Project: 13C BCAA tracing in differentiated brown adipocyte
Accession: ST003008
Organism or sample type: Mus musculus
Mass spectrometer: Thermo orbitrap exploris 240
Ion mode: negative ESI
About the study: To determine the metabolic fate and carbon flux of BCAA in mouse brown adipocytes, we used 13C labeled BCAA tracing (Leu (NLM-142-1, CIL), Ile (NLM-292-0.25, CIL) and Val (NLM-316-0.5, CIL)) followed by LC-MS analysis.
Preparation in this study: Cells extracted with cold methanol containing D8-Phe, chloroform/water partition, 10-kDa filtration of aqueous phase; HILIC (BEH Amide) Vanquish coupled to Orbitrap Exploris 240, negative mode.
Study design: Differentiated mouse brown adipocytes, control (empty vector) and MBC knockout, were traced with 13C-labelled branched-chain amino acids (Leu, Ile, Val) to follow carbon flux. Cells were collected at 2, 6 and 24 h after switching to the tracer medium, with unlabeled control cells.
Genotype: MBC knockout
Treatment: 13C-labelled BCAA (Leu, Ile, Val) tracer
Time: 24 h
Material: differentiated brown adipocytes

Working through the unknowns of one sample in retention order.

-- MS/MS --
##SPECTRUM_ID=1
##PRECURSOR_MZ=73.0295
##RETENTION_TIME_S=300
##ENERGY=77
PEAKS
pic 44.3985 / 10;
pic 44.9982 / 58 "CHO2- loss of C2H4";
pic 47.6075 / 11;
pic 70.0273 / 10;
pic 73.0295 / 999 "precursor"
Interpretation: Ion formula C3H5O2-; adduct and structure open. Estimated probability 1.00.
Structure candidates for C3H6O2 [M-H]-, most likely first: propionate, CCC(=O)O: 10%; Hydroxyacetone, CC(=O)CO: 5%; Methyl acetate, COC(C)=O: 3%; other: 82%

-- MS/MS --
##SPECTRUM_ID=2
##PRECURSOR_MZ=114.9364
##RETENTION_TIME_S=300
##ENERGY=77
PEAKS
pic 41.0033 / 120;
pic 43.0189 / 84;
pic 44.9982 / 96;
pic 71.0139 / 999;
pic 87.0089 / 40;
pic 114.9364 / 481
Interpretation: Formula: undetermined. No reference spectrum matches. The spectrum may be mixed.

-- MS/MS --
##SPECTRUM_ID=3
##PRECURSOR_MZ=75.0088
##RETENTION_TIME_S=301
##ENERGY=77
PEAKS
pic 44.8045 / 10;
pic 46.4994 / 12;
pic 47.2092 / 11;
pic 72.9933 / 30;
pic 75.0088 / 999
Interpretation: Ion formula C2H3O3-; adduct and structure open. A better scan would help confirm this.
